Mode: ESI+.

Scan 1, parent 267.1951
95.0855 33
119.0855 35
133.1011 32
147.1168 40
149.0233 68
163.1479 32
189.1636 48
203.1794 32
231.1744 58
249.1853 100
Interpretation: C16H27O3+; most likely C16H26O3 as [M+H]+. No structure assigned. Retention time: 492 s.
Peak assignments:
  249.1853 C16H25O2+ (loss of H2O)
  231.1744 C16H23O+ (loss of 2 H2O)
  203.1794 C15H23+ (loss of CH2O2 + H2O)
  189.1636 C14H21+ (loss of C2H6O3)
  163.1479 C12H19+
  147.1168 C11H15+
  133.1011 C10H13+
  119.0855 C9H11+
  95.0855 C7H11+

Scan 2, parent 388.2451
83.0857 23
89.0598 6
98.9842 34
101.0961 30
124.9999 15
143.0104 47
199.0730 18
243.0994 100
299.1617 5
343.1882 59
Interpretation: C16H39NO7P+; most likely C16H35O7P as [M+NH4]+. No structure assigned. Retention time: 492 s.
Chance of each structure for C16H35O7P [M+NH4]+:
  CCCCOCCOP(=O)(OCCOCC)OCCOCCCC (in silico) (10%)
  none of these (90%)
Peak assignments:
  343.1882 C14H32O7P+ (loss of C2H7N)
  299.1617 C12H28O6P+ (loss of C4H11NO)
  243.0994 C8H20O6P+
  199.0730 C6H16O5P+
  143.0104 C2H8O5P+
  124.9999 C2H6O4P+
  101.0961 C6H13O+
  98.9842 H4O4P+
  89.0598 C4H9O2+
  83.0857 C6H11+

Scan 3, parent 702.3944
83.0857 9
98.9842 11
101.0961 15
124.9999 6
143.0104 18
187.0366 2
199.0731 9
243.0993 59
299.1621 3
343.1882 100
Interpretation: C28H66NO14P2+; most likely C14H31O7P as [2M+NH4]+. No structure assigned. Another ion of the same compound would help confirm this. Retention time: 493 s.
Peak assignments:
  343.1882 C14H32O7P+
  243.0993 C8H20O6P+
  199.0731 C6H16O5P+
  143.0104 C2H8O5P+
  124.9999 C2H6O4P+
  101.0961 C6H13O+
  98.9842 H4O4P+
  83.0857 C6H11+

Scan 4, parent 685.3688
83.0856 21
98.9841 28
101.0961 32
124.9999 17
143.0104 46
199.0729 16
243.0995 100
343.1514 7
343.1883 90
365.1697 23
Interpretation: Tentative composition C28H63O14P2+. Another ion of the same compound would help confirm this. Retention time: 495 s.
Peak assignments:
  343.1883 C14H32O7P+
  343.1514 C13H28O8P+
  243.0995 C8H20O6P+
  199.0729 C6H16O5P+
  143.0104 C2H8O5P+
  124.9999 C2H6O4P+
  101.0961 C6H13O+
  98.9841 H4O4P+
  83.0856 C6H11+

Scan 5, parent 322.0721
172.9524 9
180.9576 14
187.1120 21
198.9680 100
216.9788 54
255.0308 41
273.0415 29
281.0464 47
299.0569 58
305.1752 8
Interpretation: Not annotated. Retention time: 496 s.

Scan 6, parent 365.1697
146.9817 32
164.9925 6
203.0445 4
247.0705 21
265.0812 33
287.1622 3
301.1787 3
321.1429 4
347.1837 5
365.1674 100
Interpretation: Tentative formulas, best first: C14H31NaO7P+, score 0.21. Retention time: 500 s.

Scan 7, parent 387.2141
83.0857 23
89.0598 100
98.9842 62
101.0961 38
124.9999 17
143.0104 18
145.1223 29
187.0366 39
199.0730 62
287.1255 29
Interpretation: C16H36O8P+; most likely C16H35O8P as [M+H]+. No structure assigned. Retention time: 500 s.
Chance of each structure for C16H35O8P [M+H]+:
  CCCCOCCOP(=O)(OCCOCCO)OCCOCCCC (in silico) (21%)
  none of these (79%)
Peak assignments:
  287.1255 C10H24O7P+
  199.0730 C6H16O5P+
  187.0366 C4H12O6P+
  145.1223 C8H17O2+
  143.0104 C2H8O5P+
  124.9999 C2H6O4P+
  101.0961 C6H13O+
  98.9842 H4O4P+
  89.0598 C4H9O2+
  83.0857 C6H11+

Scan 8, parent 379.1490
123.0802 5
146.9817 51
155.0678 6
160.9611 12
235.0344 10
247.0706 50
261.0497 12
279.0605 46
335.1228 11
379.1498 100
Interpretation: C14H29NaO8P+; most likely C14H29O8P as [M+Na]+. No structure assigned. Retention time: 505 s.
Peak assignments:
  379.1498 C14H29NaO8P+ precursor
  335.1228 C12H25NaO7P+ (loss of C2H4O)
  279.0605 C8H17NaO7P+
  261.0497 C8H15NaO6P+
  247.0706 C8H17NaO5P+
  235.0344 C6H13NaO6P+
  160.9611 C2H3NaO5P+
  155.0678 C6H12NaO3+
  146.9817 C2H5NaO4P+
  123.0802 C8H11O+

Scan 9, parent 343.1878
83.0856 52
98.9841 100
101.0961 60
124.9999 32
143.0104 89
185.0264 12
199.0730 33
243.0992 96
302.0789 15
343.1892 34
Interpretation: [M+H]+ of C14H31O7P; best candidate, uncertain: bis(2-butoxyethyl) 2-hydroxyethyl phosphate, CCCCOCCOP(=O)(OCCO)OCCOCCCC. Retention time: 509 s.
Chance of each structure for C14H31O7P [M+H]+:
  bis(2-butoxyethyl) 2-hydroxyethyl phosphate, CCCCOCCOP(=O)(OCCO)OCCOCCCC (61%)
  CCCCOCCOCCOP(=O)(O)OCCOCCCC (in silico) (5%)
  none of these (34%)
Peak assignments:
  343.1892 C14H32O7P+ precursor
  243.0992 C8H20O6P+
  199.0730 C6H16O5P+
  143.0104 C2H8O5P+
  124.9999 C2H6O4P+
  101.0961 C6H13O+
  98.9841 H4O4P+
  83.0856 C6H11+

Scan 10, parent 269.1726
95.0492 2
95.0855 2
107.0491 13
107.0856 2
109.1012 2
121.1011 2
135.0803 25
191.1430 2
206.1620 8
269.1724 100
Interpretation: C13H26NaO4+; most likely C13H26O4 as [M+Na]+. No structure assigned. Another ion of the same compound would help confirm this. Retention time: 512 s.
Peak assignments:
  269.1724 C13H26NaO4+ precursor
  191.1430 C13H19O+ (loss of H7NaO3)
  135.0803 C9H11O+
  121.1011 C9H13+
  109.1012 C8H13+
  107.0856 C8H11+
  107.0491 C7H7O+
  95.0855 C7H11+
  95.0492 C6H7O+

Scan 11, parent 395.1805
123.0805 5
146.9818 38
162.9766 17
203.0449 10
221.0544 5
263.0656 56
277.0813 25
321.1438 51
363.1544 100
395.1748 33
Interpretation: Neutral losses: CH4O to 363.1544. Tentative formulas, best first: C15H33NaO8P+, score 0.11. Retention time: 518 s.

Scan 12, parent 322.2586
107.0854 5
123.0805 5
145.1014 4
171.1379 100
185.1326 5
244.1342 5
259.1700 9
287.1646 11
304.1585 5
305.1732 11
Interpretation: Tentative composition C16H36NO5+. Retention time: 521 s.
Peak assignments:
  171.1379 C10H19O2+
  145.1014 C11H13+
  123.0805 C8H11O+
  107.0854 C8H11+

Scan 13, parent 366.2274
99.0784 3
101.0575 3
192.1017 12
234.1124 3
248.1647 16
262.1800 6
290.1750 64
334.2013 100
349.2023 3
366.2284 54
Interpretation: C20H32NO5+; most likely C20H31NO5 as [M+H]+. No structure assigned. Retention time: 526 s.
Peak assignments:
  366.2284 C20H32NO5+ precursor
  334.2013 C19H28NO4+ (loss of CH4O)
  290.1750 C17H24NO3+ (loss of C3H8O2)
  262.1800 C16H24NO2+
  248.1647 C15H22NO2+
  192.1017 C11H14NO2+

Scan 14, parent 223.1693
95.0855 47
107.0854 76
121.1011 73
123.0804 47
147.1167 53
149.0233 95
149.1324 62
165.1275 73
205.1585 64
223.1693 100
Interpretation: Composition C14H23O2+; not identified further. Retention time: 530 s.
Peak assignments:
  223.1693 C14H23O2+ precursor
  205.1585 C14H21O+ (loss of H2O)
  165.1275 C11H17O+ (loss of C3H6O)
  149.1324 C11H17+ (loss of C3H6O2)
  147.1167 C11H15+ (loss of C3H8O2)
  123.0804 C8H11O+
  121.1011 C9H13+
  107.0854 C8H11+
  95.0855 C7H11+

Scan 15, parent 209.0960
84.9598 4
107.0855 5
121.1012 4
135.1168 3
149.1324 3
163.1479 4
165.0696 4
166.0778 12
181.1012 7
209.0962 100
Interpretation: Tentative composition C15H13O+. Retention time: 535 s.

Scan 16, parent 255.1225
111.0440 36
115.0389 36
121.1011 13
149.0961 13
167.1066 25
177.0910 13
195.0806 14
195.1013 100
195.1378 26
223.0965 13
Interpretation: C13H19O5+; most likely C13H18O5 as [M+H]+. No structure assigned. Retention time: 535 s.
Peak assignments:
  223.0965 C12H15O4+ (loss of CH4O)
  195.1013 C11H15O3+ (loss of C2H4O2)
  177.0910 C11H13O2+ (loss of C2H6O3)
  167.1066 C10H15O2+ (loss of C3H4O3)
  149.0961 C10H13O+
  121.1011 C9H13+
  115.0389 C5H7O3+
  111.0440 C6H7O2+

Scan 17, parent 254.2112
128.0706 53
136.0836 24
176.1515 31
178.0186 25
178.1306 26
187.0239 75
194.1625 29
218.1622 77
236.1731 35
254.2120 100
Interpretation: Composition C15H28NO2+; not identified further. This scan alone may not settle the call. Some main peaks are unassigned, so the spectrum may be mixed. Retention time: 536 s.

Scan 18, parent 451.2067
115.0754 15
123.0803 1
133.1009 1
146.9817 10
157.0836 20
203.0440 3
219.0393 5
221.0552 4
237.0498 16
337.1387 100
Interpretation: Tentative formulas, best first: C18H37NaO9P+, score 0.58. Top candidate: [M+Na]+ of C18H37O9P. Under C18H37NaO9P+: main product ions: 337.1387 C12H27NaO7P+, 237.0498 C6H15NaO6P+, 219.0393 C6H13NaO5P+, 157.0836 C6H14NaO3+, 146.9817 C2H5NaO4P+, 115.0754 C6H11O2+. Retention time: 540 s.

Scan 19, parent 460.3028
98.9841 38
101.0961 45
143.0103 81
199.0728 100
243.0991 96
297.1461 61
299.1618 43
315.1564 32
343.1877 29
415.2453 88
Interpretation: C20H47NO8P+; most likely C20H43O8P as [M+NH4]+. No structure assigned. Retention time: 547 s.
Peak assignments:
  415.2453 C18H40O8P+ (loss of C2H7N)
  343.1877 C14H32O7P+
  315.1564 C12H28O7P+
  299.1618 C12H28O6P+
  243.0991 C8H20O6P+
  199.0728 C6H16O5P+
  143.0103 C2H8O5P+
  101.0961 C6H13O+
  98.9841 H4O4P+

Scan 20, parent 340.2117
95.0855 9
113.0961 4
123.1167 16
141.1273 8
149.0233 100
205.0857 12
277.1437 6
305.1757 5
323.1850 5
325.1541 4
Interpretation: C18H30NO5+; most likely C18H26O5 as [M+NH4]+. No structure assigned. Class: Benzene and substituted derivatives. Retention time: 554 s.
Peak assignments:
  323.1850 C18H27O5+ (loss of NH3)
  277.1437 C16H21O4+ (loss of C2H9NO)
  149.0233 C8H5O3+
  141.1273 C9H17O+
  123.1167 C9H15+
  113.0961 C7H13O+
  95.0855 C7H11+

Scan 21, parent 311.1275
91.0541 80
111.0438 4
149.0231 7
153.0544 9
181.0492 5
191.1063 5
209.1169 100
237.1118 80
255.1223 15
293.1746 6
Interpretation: Tentative composition C19H19O4+. Retention time: 557 s.

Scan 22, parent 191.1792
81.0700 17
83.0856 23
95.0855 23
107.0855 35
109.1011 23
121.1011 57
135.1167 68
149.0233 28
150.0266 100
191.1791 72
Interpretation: Composition C14H23+; not identified further. Retention time: 558 s.
Peak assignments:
  191.1791 C14H23+ precursor
  135.1167 C10H15+ (loss of C4H8)
  121.1011 C9H13+ (loss of C5H10)
  109.1011 C8H13+ (loss of C6H10)
  107.0855 C8H11+ (loss of C6H12)
  95.0855 C7H11+ (loss of C7H12)
  83.0856 C6H11+
  81.0700 C6H9+

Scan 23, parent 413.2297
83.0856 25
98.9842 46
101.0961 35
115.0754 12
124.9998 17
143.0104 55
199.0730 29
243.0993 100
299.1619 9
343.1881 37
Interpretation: C18H38O8P+; most likely C18H37O8P as [M+H]+. No structure assigned. Retention time: 565 s.
Chance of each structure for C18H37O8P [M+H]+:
  bis(2-butoxyethyl) 2-(4-oxobutoxy)ethyl phosphate, CCCCOCCOP(=O)(OCCOCCCC)OCCOCCCC=O (7%)
  CCCCOCCOP(=O)(OCCOCCCC)OCCOCCC(C)=O (in silico) (7%)
  none of these (86%)
Peak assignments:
  343.1881 C14H32O7P+ (loss of C4H6O)
  299.1619 C12H28O6P+
  243.0993 C8H20O6P+
  199.0730 C6H16O5P+
  143.0104 C2H8O5P+
  124.9998 C2H6O4P+
  115.0754 C6H11O2+
  101.0961 C6H13O+
  98.9842 H4O4P+
  83.0856 C6H11+

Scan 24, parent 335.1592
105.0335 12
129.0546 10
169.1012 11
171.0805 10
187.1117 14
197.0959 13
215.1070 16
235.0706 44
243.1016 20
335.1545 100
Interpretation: By mass alone: 169.1012 C13H13+, 129.0546 C6H9O3+. Tentative formulas, best first: C17H23N2O5+, score 0.13. Retention time: 569 s.

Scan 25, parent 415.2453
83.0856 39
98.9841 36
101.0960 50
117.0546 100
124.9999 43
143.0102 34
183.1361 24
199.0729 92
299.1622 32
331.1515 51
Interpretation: [M+H]+ of C18H39O8P; probably bis(2-butoxyethyl) 2-(3-hydroxybutoxy)ethyl phosphate, CCCCOCCOP(=O)(OCCOCCCC)OCCOCCC(C)O or a near isomer. Class: Organic phosphoric acids and derivatives. Retention time: 573 s.
Peak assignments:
  331.1515 C12H28O8P+ (loss of C6H12)
  299.1622 C12H28O6P+
  199.0729 C6H16O5P+
  143.0102 C2H8O5P+
  124.9999 C2H6O4P+
  117.0546 C5H9O3+
  101.0960 C6H13O+
  98.9841 H4O4P+
  83.0856 C6H11+

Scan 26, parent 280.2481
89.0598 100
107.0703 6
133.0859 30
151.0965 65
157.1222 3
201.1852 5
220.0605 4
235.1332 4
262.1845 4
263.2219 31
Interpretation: [M+NH4]+ of C14H30O4; a weak lead is 2-[2-(2-octoxyethoxy)ethoxy]ethanol, CCCCCCCCOCCOCCOCCO or something close to it. Retention time: 577 s.
Chance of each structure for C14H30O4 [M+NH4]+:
  2-[2-(2-octoxyethoxy)ethoxy]ethanol, CCCCCCCCOCCOCCOCCO (43%)
  none of these (57%)
Peak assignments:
  263.2219 C14H31O4+ (loss of NH3)
  201.1852 C12H25O2+ (loss of C2H9NO2)
  151.0965 C6H15O4+
  107.0703 C4H11O3+

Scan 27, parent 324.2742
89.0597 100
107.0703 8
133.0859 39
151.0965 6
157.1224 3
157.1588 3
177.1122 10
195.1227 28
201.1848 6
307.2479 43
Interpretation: [M+NH4]+ of C16H34O5, probably CCCCCCCCOCCOCCOCCOCCO. Retention time: 577 s.
Chance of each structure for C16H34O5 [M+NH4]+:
  CCCCCCCCOCCOCCOCCOCCO (71%)
  none of these (29%)
Peak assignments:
  307.2479 C16H35O5+ (loss of NH3)
  195.1227 C8H19O5+ (*OCCOCCOCCOCCO)
  177.1122 C8H17O4+ (*CCOCCOCCOCCO)
  151.0965 C6H15O4+ (*OCCOCCOCCO)
  133.0859 C6H13O3+ (*CCOCCOCCO)
  107.0703 C4H11O3+ (*OCCOCCO)
  89.0597 C4H9O2+ (*CCOCCO)

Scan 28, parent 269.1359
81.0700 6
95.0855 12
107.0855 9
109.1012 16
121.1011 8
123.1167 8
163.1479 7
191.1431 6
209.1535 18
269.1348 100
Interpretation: Composition C12H22NaO5+; not identified further. Another ion of the same compound would help confirm this. Retention time: 578 s.
Peak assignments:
  269.1348 C12H22NaO5+ precursor
  123.1167 C9H15+
  121.1011 C9H13+
  109.1012 C8H13+
  107.0855 C8H11+
  95.0855 C7H11+
  81.0700 C6H9+

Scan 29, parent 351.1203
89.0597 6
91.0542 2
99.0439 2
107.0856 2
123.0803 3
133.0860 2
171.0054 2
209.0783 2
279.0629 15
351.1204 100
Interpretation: Tentative composition C19H20NaO5+. Retention time: 578 s.
Peak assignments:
  351.1204 C19H20NaO5+ precursor
  279.0629 C15H12NaO4+ (loss of C4H8O)
  209.0783 C9H14NaO4+
  123.0803 C8H11O+
  107.0856 C8H11+
  99.0439 C5H7O2+
  91.0542 C7H7+

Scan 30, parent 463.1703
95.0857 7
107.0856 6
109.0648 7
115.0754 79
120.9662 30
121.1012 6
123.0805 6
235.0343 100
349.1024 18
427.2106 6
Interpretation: Tentative composition C18H33NaO10P+. Retention time: 579 s.
Peak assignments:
  349.1024 C12H23NaO8P+
  235.0343 C6H13NaO6P+
  123.0805 C8H11O+
  121.1012 C9H13+
  115.0754 C6H11O2+
  109.0648 C7H9O+
  107.0856 C8H11+
  95.0857 C7H11+

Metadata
Source given for the study: environmental samples
Acquired on: Q Exactive
This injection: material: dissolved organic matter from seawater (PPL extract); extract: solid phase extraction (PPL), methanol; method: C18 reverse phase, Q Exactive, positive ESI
Project: Lab ETNP 2017 and 2018
